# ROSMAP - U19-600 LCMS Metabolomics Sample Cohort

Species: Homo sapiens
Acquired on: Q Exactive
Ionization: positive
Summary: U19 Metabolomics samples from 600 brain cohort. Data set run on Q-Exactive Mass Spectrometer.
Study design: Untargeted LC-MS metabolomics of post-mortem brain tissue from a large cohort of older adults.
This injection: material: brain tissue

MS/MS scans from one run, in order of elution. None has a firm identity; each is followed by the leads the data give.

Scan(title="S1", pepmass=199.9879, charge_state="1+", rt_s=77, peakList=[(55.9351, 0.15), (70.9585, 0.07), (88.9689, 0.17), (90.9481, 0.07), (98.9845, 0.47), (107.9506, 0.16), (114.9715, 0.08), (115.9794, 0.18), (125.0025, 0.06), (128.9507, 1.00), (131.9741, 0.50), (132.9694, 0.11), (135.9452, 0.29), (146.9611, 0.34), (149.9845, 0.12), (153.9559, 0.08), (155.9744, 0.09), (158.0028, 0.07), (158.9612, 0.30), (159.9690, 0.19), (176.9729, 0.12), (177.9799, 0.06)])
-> Likely inorganic or metal-containing ion. Estimated probability 0.80.

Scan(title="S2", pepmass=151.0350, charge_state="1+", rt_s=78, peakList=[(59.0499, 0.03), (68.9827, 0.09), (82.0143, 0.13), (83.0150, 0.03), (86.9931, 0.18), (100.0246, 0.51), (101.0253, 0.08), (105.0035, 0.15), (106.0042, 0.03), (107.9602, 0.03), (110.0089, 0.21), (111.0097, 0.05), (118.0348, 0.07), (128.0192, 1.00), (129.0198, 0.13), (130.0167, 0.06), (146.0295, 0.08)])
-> Probably not a sample metabolite as such: magnesium adduct ion, MgC5H7N2O2+. Estimated probability 0.79.

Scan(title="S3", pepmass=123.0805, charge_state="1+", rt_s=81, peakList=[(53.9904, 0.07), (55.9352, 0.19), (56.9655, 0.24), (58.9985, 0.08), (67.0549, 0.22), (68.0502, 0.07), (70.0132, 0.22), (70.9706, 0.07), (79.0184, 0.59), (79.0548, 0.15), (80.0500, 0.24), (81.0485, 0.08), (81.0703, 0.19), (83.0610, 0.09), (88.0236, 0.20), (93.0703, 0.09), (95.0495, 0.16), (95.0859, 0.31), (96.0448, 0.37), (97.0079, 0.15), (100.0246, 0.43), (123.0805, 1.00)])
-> C8H11O+; most likely C8H10O as [M+H]+. No structure assigned.

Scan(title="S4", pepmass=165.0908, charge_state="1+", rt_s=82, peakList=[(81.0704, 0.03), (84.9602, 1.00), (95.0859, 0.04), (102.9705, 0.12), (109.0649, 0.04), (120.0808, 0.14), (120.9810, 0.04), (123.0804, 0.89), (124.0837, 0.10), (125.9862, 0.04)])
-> Losses from the precursor: C2H2O to 123.0804. Small ions: 123.0804 C8H11O+, 120.0808 C8H10N+. No formula scored well. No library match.

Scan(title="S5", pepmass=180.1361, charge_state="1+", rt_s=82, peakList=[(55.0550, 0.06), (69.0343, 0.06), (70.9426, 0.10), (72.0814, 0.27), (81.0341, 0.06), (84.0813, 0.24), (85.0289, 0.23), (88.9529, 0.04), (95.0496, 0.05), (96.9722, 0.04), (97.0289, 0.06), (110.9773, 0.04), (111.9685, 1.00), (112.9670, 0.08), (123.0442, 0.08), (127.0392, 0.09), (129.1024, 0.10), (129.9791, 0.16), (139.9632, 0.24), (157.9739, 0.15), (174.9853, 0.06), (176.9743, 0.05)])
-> Small ions: 84.0813 C5H10N+. No formula scored well. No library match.

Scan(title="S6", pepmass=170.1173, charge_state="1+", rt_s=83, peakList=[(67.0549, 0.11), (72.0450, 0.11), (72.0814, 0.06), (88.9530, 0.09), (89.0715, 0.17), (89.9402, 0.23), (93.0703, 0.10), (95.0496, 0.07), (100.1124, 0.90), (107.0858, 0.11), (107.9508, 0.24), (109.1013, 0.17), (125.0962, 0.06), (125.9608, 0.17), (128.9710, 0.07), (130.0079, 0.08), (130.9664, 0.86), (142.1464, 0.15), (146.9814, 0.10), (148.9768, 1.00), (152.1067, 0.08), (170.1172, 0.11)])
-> Tentative composition C9H16NO2+. Some main peaks are unassigned, so the spectrum may be mixed.

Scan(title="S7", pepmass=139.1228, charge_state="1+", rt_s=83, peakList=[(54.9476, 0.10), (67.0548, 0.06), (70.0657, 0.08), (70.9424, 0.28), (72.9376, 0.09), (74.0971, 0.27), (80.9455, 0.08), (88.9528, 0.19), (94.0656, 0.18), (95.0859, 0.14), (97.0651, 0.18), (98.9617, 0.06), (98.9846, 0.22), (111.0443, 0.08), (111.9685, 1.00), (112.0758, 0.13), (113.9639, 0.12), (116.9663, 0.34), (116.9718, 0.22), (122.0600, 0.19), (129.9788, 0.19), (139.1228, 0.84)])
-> Tentative composition C8H15N2+. This spectrum alone may not be enough to confirm it. Some main peaks are unassigned, so the spectrum may be mixed.

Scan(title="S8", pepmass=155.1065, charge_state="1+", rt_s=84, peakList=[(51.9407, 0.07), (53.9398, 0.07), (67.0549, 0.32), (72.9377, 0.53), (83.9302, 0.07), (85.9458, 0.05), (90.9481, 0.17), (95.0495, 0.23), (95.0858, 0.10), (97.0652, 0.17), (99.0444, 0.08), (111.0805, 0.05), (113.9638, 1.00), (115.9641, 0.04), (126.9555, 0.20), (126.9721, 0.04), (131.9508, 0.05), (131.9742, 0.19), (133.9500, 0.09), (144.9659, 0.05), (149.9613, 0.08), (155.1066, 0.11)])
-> Composition C9H15O2+; not identified further. A better scan would help confirm this. Some main peaks are unassigned, so the spectrum may be mixed.

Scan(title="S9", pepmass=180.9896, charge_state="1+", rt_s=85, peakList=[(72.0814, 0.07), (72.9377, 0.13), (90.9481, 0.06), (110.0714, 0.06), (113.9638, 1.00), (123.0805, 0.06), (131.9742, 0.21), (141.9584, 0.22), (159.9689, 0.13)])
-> Likely inorganic or metal-containing ion. Estimated probability 0.80.

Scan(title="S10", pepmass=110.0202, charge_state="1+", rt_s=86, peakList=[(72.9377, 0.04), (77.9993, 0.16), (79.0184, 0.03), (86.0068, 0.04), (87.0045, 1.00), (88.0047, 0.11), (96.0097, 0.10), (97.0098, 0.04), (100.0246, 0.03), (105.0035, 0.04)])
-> Probably not a sample metabolite as such: magnesium adduct ion, MgC2H4N3O+. A better scan would help confirm this. Estimated probability 0.89.

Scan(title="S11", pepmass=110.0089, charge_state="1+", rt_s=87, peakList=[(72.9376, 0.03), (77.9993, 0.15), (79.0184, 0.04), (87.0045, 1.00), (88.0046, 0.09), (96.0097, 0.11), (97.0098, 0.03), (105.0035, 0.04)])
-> Probably not a sample metabolite as such: magnesium adduct ion, MgC3H4NO2+. Estimated probability 0.94.

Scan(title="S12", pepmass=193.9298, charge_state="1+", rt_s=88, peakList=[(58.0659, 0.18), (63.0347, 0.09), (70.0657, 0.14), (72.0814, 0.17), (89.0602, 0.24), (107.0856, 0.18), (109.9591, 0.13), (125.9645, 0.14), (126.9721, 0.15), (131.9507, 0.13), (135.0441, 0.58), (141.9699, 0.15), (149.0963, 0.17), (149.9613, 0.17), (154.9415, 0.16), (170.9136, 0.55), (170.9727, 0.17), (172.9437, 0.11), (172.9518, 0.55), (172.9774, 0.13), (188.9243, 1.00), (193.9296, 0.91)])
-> Likely inorganic or metal-containing ion. Estimated probability 0.80.

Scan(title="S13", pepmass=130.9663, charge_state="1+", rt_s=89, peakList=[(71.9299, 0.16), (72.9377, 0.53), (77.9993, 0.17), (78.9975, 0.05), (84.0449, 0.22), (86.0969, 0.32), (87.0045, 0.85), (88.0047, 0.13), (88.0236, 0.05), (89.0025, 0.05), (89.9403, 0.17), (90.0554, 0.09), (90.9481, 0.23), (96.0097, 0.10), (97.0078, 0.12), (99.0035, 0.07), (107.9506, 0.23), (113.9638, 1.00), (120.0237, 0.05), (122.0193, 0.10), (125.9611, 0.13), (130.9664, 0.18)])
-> Probably not a sample metabolite as such: iron adduct ion, FeC2H5NO2+. Estimated probability 0.97.

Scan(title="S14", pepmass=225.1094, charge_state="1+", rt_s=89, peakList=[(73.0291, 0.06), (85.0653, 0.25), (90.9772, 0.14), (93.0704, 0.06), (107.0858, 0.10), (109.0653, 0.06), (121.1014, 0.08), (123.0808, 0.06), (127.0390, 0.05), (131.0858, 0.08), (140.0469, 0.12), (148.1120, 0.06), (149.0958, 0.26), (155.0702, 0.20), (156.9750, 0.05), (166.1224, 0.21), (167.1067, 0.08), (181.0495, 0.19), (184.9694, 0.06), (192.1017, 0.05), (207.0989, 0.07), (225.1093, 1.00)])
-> C10H18NaO4+; most likely C10H18O4 as [M+Na]+. No structure assigned. A better scan would help confirm this. Estimated probability 0.79.
Assigned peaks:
  73.0291: C3H5O2+
  85.0653: C5H9O+
  93.0704: C7H9+
  107.0858: C8H11+
  109.0653: C7H9O+
  121.1014: C9H13+
  123.0808: C8H11O+
  127.0390: C6H7O3+ (loss of C4H11NaO)
  131.0858: C10H11+ (loss of H7NaO4)
  149.0958: C10H13O+ (loss of H5NaO3)
  155.0702: C8H11O3+ (loss of C2H7NaO)
  167.1067: C10H15O2+ (loss of H3NaO2)
  207.0989: C10H16NaO3+ (loss of H2O)
  225.1093: C10H18NaO4+ (precursor)

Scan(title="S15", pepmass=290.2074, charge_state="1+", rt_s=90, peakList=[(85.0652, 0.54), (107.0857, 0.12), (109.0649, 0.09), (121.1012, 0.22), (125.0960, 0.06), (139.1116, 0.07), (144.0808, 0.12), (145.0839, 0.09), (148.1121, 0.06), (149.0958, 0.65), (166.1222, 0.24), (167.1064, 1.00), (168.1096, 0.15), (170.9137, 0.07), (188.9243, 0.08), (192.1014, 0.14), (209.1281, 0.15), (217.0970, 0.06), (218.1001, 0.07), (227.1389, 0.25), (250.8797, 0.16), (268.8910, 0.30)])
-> Small ions: 139.1116 C9H15O+, 125.0960 C8H13O+, 121.1012 C9H13+, 109.0649 C7H9O+, 107.0857 C8H11+, 85.0652 C5H9O+. No formula scored well. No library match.
